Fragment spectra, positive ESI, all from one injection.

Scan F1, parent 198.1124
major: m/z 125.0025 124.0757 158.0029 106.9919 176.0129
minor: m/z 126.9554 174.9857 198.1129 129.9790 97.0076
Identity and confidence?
The ion is C10H16NO3+. This scan alone may not settle the call. Much of the strong signal is not assigned to this ion. RT 3.1 min.

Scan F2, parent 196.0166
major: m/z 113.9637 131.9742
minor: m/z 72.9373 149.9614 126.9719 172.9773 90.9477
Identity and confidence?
Reads as inorganic or metal-containing ion. (p = 0.80). RT 3.1 min.

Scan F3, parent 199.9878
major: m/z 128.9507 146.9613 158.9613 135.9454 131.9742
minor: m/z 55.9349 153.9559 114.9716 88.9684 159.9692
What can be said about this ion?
Reads as inorganic or metal-containing ion. (p = 0.80). RT 3.1 min.

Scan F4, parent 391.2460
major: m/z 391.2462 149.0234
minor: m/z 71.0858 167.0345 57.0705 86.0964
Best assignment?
Ion formula probably C21H36NaO5+. This spectrum alone may not be enough to confirm it. (p = 0.62). RT 3.1 min.
Structure candidates for C21H36O5 [M+Na]+, most likely first: 1,2r-diacetoxy-4r-hydroxy-n-heptadeca-16-yne, C#CCCCCCCCCCCCC(O)CC(COC(C)=O)OC(C)=O: 5% | [(2R,4R)-2-acetyloxy-1-hydroxyheptadec-16-yn-4-yl] acetate, C#CCCCCCCCCCCCC(CC(CO)OC(C)=O)OC(C)=O: 5% | not listed: 90%
Peaks: 57.0705 C4H9+ | 71.0858 C5H11+ | 149.0234 C8H5O3+ | 167.0345 C8H7O4+ | 391.2462 C21H36NaO5+ precursor

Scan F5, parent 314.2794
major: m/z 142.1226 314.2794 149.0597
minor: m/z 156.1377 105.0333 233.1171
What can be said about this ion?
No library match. Candidate ion formulas, none certain: C17H36N3O2+ (70% of fragment height). The first would be C17H35N3O2 as [M+H]+. Under C17H36N3O2+: fragment formulas: 156.1377 C9H18NO+, 149.0597 C9H9O2+, 142.1226 C8H16NO+, 105.0333 C7H5O+. RT 3.0 min.

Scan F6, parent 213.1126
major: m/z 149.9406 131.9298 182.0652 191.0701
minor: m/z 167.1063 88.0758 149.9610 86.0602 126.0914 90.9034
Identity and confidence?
The ion is C11H17O4+. This scan alone may not settle the call. Much of the strong signal is not assigned to this ion. RT 3.1 min.

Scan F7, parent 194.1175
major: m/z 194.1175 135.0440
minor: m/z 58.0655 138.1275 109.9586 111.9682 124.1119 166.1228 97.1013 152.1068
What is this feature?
[M]+ of C11H16NO2; best candidate, uncertain: (4-carboxyphenyl)methyl-trimethylazanium, C[N+](C)(C)Cc1ccc(C(=O)O)cc1. (p = 0.54). RT 3.0 min.
Structure candidates for C11H16NO2 [M]+, most likely first: (4-carboxyphenyl)methyl-trimethylazanium, C[N+](C)(C)Cc1ccc(C(=O)O)cc1: 54% | (3-carboxyphenyl)methyl-trimethylazanium, C[N+](C)(C)Cc1cccc(C(=O)O)c1: 6% | not listed: 40%
Peaks: 58.0655 C3H8N+ | 97.1013 C7H13+ (loss of C4H3NO2) | 124.1119 C8H14N+ (loss of C3H2O2) | 135.0440 C8H7O2+ (loss of C3H9N) | 138.1275 C9H16N+ (loss of C2O2) | 152.1068 C9H14NO+ (loss of C2H2O) | 166.1228 C10H16NO+ (loss of CO) | 194.1175 C11H16NO2+ precursor

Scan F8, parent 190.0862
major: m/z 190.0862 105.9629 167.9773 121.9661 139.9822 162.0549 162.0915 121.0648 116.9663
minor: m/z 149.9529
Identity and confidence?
Ion formula probably C11H12NO2+. This scan alone may not settle the call. Much of the strong signal is not assigned to this ion. RT 3.1 min.

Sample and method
Organism: Mus musculus
MS platform: Q Exactive
Preparation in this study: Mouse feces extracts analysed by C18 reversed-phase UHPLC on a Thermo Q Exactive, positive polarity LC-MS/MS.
Run details: medium: high-fat diet; material: feces; genotype: wild type
Dataset: SEED - Fpr1
Tags: Type 2 Diabetes, High Fat Diet, Metabolomics, Fpr1
